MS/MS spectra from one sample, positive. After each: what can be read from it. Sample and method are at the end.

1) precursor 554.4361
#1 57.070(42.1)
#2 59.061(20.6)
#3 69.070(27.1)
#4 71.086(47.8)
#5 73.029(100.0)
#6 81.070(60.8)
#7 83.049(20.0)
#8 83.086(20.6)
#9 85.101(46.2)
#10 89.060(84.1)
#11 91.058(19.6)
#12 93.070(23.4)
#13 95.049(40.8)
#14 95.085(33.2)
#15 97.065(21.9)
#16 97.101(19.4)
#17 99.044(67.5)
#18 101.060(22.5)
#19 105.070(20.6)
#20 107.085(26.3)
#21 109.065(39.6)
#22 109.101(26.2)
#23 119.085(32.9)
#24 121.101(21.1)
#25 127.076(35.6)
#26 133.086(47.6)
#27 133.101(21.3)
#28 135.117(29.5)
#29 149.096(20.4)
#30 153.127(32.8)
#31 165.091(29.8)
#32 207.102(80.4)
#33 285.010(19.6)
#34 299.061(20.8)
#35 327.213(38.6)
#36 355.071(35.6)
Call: Fragments with one fitting formula: 135.117 C10H15+, 127.076 C7H11O2+, 119.085 C9H11+, 109.101 C8H13+, 107.085 C8H11+, 105.070 C8H9+, 97.101 C7H13+, 95.085 C7H11+, 93.070 C7H9+, 89.060 C4H9O2+, 85.101 C6H13+, 83.086 C6H11+, 81.070 C6H9+, 73.029 C3H5O2+, 71.086 C5H11+, 69.070 C5H9+, 59.061 C2H7N2+, 57.070 C4H9+. It comes off at 6.3 min.

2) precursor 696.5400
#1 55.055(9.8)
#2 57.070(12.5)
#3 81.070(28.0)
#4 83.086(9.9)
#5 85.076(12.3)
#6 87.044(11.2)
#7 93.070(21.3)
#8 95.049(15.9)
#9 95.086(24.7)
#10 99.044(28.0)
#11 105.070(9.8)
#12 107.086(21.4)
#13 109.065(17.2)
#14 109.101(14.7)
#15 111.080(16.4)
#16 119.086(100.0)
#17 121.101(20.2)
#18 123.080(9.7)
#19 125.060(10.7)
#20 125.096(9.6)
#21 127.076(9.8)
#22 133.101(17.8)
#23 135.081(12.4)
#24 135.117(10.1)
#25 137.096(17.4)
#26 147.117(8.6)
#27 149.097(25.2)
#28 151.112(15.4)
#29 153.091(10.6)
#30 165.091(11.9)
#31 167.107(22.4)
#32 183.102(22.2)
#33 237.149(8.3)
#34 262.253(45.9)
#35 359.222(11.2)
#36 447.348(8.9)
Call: Best ion formula, uncertain: C40H74NO8+. A better scan would help confirm this. Estimated probability 0.73. It comes off at 6.3 min.
Peaks:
- 55.055 C4H7+
- 57.070 C4H9+
- 81.070 C6H9+
- 83.086 C6H11+
- 87.044 C4H7O2+
- 93.070 C7H9+
- 95.049 C6H7O+
- 95.086 C7H11+
- 99.044 C5H7O2+
- 105.070 C8H9+
- 107.086 C8H11+
- 109.065 C7H9O+
- 109.101 C8H13+
- 111.080 C7H11O+
- 119.086 C9H11+
- 125.060 C7H9O2+
- 127.076 C7H11O2+
- 135.117 C10H15+
- 137.096 C9H13O+
- 147.117 C11H15+
- 149.097 C10H13O+
- 151.112 C10H15O+
- 153.091 C9H13O2+
- 165.091 C10H13O2+
- 167.107 C10H15O2+
- 183.102 C10H15O3+
- 237.149 C14H21O3+
- 262.253 C18H32N+
- 359.222 C22H31O4+
- 447.348 C28H47O4+

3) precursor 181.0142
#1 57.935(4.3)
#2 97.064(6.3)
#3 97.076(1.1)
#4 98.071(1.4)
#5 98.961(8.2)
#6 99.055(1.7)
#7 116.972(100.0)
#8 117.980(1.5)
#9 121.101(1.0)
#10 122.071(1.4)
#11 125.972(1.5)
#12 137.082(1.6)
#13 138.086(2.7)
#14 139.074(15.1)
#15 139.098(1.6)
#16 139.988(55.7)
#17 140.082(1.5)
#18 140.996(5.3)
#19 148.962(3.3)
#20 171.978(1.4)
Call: Likely inorganic or metal-containing ion. Estimated probability 0.80. It comes off at 6.3 min.

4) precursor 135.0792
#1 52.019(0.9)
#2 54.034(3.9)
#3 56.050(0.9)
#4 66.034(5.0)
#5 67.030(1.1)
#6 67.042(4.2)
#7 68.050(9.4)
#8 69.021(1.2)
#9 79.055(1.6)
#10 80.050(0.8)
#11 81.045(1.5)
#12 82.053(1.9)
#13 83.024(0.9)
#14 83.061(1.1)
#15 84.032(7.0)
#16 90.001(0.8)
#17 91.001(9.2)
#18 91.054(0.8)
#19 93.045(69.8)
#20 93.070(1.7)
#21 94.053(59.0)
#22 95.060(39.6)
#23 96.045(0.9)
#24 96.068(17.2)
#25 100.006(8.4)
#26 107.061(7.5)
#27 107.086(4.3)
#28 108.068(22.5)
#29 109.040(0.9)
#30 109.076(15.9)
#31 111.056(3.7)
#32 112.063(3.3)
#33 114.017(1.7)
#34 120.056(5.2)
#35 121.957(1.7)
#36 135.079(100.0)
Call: Losses from the precursor: HCN to 108.068. Fragments with one fitting formula: 107.086 C8H11+, 107.061 C6H7N2+, 95.060 C5H7N2+, 93.045 C5H5N2+, 68.050 C4H6N+, 66.034 C4H4N+. It comes off at 6.3 min.

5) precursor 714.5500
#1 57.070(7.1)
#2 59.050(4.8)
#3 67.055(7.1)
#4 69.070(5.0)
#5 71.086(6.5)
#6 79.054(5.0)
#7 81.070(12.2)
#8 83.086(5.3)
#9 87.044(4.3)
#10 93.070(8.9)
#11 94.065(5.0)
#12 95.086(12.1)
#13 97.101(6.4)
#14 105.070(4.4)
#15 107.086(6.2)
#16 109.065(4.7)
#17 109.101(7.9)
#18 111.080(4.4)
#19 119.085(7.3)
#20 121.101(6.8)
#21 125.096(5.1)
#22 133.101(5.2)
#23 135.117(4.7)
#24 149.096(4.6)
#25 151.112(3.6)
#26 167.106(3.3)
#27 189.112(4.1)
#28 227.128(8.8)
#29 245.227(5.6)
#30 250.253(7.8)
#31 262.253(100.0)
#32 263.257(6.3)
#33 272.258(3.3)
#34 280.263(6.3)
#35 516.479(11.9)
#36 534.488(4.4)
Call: Tentatively the lipid HexCer 34:2;O3 (C40H75NO9, [M+H]+). Estimated probability 0.59. It comes off at 6.3 min.
Peaks:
- 57.070 C4H9+
- 59.050 C3H7O+
- 67.055 C5H7+
- 69.070 C5H9+
- 71.086 C5H11+
- 79.054 C6H7+
- 81.070 C6H9+
- 83.086 C6H11+
- 87.044 C4H7O2+
- 93.070 C7H9+
- 94.065 C6H8N+
- 95.086 C7H11+
- 97.101 C7H13+
- 105.070 C8H9+
- 107.086 C8H11+
- 109.065 C7H9O+
- 109.101 C8H13+
- 111.080 C7H11O+
- 119.085 C9H11+
- 135.117 C10H15+
- 149.096 C10H13O+
- 189.112 C9H17O4+
- 227.128 C12H19O4+
- 245.227 C18H29+
- 250.253 C17H32N+
- 262.253 C18H32N+
- 280.263 C18H34NO+
- 516.479 C34H62NO2+
- 534.488 C34H64NO3+

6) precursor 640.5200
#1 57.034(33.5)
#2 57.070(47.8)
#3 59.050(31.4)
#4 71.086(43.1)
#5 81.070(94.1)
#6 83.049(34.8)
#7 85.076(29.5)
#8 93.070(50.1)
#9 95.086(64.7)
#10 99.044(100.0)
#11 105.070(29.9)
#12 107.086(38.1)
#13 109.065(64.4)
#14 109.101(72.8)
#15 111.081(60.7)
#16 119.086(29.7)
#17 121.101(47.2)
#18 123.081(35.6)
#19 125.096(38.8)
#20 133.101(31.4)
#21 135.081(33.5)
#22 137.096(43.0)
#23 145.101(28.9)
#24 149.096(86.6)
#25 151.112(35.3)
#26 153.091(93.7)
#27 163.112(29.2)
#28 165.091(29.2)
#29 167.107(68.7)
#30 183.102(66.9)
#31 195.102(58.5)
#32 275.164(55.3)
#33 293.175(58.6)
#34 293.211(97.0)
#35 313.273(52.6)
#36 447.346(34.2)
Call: Fragments with one fitting formula: 149.096 C10H13O+, 145.101 C11H13+, 119.086 C9H11+, 109.101 C8H13+, 107.086 C8H11+, 105.070 C8H9+, 95.086 C7H11+, 93.070 C7H9+, 85.076 C4H9N2+, 81.070 C6H9+, 71.086 C5H11+, 59.050 C3H7O+, 57.070 C4H9+, 57.034 C3H5O+. It comes off at 6.3 min.

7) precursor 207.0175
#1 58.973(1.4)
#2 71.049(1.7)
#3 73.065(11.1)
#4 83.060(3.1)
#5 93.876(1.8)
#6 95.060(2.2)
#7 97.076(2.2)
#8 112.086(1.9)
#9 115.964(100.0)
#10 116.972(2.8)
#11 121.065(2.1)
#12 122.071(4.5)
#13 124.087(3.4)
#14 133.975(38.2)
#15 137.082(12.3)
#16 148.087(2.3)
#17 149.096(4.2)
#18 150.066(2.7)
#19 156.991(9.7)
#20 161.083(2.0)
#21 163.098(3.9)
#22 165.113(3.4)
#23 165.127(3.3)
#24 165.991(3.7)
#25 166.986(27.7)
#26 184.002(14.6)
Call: Likely inorganic or metal-containing ion. A better scan would help confirm this. Estimated probability 0.78. It comes off at 6.3 min.

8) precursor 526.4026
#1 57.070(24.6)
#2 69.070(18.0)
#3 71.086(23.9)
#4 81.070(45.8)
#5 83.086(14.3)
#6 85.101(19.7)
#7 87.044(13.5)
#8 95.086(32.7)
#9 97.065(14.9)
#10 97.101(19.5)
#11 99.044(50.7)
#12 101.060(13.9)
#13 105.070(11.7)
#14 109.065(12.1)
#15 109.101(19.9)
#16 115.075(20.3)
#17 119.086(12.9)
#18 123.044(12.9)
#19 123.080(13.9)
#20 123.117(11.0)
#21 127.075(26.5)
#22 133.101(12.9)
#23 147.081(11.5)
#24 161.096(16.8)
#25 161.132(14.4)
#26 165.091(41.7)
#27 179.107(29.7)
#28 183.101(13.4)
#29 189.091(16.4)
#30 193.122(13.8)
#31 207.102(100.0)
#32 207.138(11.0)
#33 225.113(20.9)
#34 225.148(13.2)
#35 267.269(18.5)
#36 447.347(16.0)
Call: Fragments with one fitting formula: 161.132 C12H17+, 123.117 C9H15+, 119.086 C9H11+, 109.101 C8H13+, 109.065 C7H9O+, 105.070 C8H9+, 97.101 C7H13+, 95.086 C7H11+, 87.044 C4H7O2+, 85.101 C6H13+, 83.086 C6H11+, 81.070 C6H9+, 71.086 C5H11+, 69.070 C5H9+, 57.070 C4H9+. Formula candidates: C30H57NO4P+ (score 0.12, explains 100%). It comes off at 6.3 min.

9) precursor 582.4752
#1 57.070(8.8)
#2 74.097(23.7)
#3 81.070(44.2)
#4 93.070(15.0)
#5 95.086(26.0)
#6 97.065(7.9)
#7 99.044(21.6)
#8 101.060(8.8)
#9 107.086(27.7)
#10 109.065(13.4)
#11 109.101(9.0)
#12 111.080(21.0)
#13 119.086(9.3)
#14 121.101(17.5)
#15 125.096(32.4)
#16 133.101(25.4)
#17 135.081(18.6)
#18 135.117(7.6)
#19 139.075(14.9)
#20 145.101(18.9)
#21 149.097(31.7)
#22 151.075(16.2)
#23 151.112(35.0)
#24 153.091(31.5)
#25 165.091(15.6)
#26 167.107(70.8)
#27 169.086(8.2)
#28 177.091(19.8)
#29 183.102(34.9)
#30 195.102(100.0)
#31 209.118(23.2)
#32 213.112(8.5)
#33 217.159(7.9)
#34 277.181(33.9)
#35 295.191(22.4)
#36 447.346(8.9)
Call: Fragments with one fitting formula: 149.097 C10H13O+, 145.101 C11H13+, 135.117 C10H15+, 119.086 C9H11+, 109.101 C8H13+, 109.065 C7H9O+, 107.086 C8H11+, 101.060 C5H9O2+, 95.086 C7H11+, 93.070 C7H9+, 81.070 C6H9+, 74.097 C4H12N+, 57.070 C4H9+. Formula candidates: C34H64NO6+ (score 0.38, explains 100%). It comes off at 6.3 min.

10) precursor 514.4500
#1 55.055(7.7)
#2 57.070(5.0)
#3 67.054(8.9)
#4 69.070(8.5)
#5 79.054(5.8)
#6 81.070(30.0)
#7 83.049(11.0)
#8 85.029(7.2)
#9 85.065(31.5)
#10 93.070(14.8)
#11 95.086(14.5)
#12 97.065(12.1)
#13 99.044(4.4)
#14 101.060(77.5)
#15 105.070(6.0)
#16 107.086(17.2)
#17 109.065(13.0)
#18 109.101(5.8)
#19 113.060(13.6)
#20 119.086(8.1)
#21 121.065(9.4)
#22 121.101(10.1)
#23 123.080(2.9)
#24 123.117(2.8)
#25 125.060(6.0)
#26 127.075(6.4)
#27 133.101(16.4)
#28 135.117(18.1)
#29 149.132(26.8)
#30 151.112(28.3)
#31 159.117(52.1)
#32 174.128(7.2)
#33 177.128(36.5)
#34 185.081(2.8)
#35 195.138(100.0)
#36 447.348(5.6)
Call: Fragments with one fitting formula: 174.128 C12H16N+, 159.117 C12H15+, 149.132 C11H17+, 135.117 C10H15+, 119.086 C9H11+, 109.101 C8H13+, 107.086 C8H11+, 105.070 C8H9+, 95.086 C7H11+, 93.070 C7H9+, 85.029 C4H5O2+, 81.070 C6H9+, 79.054 C6H7+, 69.070 C5H9+, 67.054 C5H7+, 55.055 C4H7+. It comes off at 6.4 min.

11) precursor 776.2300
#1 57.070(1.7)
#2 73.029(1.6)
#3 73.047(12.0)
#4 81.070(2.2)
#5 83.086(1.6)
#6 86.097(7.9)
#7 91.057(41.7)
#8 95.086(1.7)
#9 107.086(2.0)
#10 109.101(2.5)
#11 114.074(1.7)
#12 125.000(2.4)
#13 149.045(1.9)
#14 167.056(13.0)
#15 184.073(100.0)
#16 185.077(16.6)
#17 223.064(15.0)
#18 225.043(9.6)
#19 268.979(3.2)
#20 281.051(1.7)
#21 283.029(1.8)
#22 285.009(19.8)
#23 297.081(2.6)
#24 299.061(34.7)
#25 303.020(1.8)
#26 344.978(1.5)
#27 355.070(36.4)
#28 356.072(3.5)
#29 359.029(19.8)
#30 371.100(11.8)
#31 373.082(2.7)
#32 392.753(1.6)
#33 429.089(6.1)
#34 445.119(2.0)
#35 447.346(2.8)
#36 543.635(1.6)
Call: Likely siloxane background ion. Estimated probability 0.95. It comes off at 6.4 min.

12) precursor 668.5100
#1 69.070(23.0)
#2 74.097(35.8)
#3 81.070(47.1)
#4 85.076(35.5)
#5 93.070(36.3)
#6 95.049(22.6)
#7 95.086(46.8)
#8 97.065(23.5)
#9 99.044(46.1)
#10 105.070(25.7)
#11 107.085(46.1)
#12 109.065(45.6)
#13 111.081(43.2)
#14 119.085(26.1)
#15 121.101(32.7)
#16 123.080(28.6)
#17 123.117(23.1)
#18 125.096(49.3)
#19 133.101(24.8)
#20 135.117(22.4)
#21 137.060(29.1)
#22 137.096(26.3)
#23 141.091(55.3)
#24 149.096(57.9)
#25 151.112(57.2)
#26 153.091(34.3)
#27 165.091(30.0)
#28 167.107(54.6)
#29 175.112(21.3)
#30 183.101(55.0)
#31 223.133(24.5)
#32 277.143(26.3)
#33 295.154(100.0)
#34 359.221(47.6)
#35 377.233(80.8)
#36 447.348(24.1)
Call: Best ion formula, uncertain: C38H70NO8+. Estimated probability 0.78. It comes off at 6.4 min.
Peaks:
- 69.070 C5H9+
- 81.070 C6H9+
- 93.070 C7H9+
- 95.049 C6H7O+
- 95.086 C7H11+
- 97.065 C6H9O+
- 99.044 C5H7O2+
- 105.070 C8H9+
- 107.085 C8H11+
- 109.065 C7H9O+
- 111.081 C7H11O+
- 119.085 C9H11+
- 123.117 C9H15+
- 135.117 C10H15+
- 137.060 C8H9O2+
- 137.096 C9H13O+
- 141.091 C8H13O2+
- 149.096 C10H13O+
- 151.112 C10H15O+
- 153.091 C9H13O2+
- 165.091 C10H13O2+
- 167.107 C10H15O2+
- 175.112 C12H15O+
- 183.101 C10H15O3+
- 223.133 C13H19O3+
- 277.143 C16H21O4+
- 295.154 C16H23O5+
- 359.221 C22H31O4+
- 447.348 C28H47O4+

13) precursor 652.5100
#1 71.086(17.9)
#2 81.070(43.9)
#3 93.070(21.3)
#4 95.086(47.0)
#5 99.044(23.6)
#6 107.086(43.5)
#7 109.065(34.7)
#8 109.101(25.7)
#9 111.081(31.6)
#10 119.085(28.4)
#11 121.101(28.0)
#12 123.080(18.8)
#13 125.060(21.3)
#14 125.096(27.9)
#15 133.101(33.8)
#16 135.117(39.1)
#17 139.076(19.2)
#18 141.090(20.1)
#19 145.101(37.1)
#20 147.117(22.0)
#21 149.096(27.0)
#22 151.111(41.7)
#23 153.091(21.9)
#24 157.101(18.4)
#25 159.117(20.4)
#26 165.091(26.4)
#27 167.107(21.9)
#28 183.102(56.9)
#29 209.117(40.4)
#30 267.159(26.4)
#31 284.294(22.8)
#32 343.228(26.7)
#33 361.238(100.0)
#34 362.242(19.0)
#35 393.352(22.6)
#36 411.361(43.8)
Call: Fragments with one fitting formula: 159.117 C12H15+, 157.101 C12H13+, 147.117 C11H15+, 145.101 C11H13+, 135.117 C10H15+, 119.085 C9H11+, 109.101 C8H13+, 107.086 C8H11+, 95.086 C7H11+, 93.070 C7H9+, 81.070 C6H9+, 71.086 C5H11+. It comes off at 6.4 min.

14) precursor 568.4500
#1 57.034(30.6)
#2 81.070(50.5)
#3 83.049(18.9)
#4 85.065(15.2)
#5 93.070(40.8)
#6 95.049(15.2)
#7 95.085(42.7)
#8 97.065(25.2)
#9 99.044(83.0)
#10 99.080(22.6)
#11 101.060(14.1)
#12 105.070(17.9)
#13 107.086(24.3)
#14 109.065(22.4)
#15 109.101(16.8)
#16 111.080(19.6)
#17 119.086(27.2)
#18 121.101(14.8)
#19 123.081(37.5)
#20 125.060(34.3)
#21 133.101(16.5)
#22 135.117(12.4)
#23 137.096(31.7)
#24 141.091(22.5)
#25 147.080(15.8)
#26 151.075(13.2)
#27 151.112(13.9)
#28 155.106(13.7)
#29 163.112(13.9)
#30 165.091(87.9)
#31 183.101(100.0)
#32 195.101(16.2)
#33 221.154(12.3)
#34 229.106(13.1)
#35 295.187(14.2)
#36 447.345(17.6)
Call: Fragments with one fitting formula: 163.112 C11H15O+, 151.112 C10H15O+, 135.117 C10H15+, 119.086 C9H11+, 109.101 C8H13+, 107.086 C8H11+, 105.070 C8H9+, 95.085 C7H11+, 93.070 C7H9+, 81.070 C6H9+, 57.034 C3H5O+. It comes off at 6.4 min.

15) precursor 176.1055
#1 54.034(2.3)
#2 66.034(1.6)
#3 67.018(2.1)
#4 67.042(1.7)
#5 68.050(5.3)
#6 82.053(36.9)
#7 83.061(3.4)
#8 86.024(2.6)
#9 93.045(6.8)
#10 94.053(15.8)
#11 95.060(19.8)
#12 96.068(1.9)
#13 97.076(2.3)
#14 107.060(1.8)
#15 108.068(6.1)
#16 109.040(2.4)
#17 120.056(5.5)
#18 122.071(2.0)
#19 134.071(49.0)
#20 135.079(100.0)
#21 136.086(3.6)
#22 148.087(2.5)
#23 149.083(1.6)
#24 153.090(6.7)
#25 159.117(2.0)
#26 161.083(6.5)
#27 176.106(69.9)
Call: Fragments with one fitting formula: 68.050 C4H6N+. It comes off at 6.4 min.

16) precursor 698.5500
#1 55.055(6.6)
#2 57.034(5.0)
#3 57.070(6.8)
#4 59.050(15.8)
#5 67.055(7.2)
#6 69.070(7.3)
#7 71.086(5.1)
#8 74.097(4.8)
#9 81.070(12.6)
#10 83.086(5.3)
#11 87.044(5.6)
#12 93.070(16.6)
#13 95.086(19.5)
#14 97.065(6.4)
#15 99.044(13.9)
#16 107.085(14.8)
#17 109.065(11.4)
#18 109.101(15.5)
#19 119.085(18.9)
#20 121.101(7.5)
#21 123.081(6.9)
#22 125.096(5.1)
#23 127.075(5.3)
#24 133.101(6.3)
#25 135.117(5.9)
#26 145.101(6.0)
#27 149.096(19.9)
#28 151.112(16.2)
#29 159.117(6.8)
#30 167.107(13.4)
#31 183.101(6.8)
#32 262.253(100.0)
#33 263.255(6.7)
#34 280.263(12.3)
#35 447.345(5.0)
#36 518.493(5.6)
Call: Fragments with one fitting formula: 159.117 C12H15+, 145.101 C11H13+, 135.117 C10H15+, 119.085 C9H11+, 109.101 C8H13+, 109.065 C7H9O+, 107.085 C8H11+, 95.086 C7H11+, 93.070 C7H9+, 87.044 C4H7O2+, 83.086 C6H11+, 81.070 C6H9+, 71.086 C5H11+, 69.070 C5H9+, 67.055 C5H7+, 59.050 C3H7O+, 57.070 C4H9+, 55.055 C4H7+. Formula candidates: C47H72NO3+ (score 0.34, explains 100%). It comes off at 6.4 min.

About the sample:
Source: Homo sapiens
Acquired on: Q Exactive
Clinical group: healthy
Material: nasal cavity
Method: C18 positive ESI, Q Exactive
Extract: ethanol-water (9:1)
Project: Amerindians UrbanizationGradient
Tags: feces, urine, skin, urban
MassIVE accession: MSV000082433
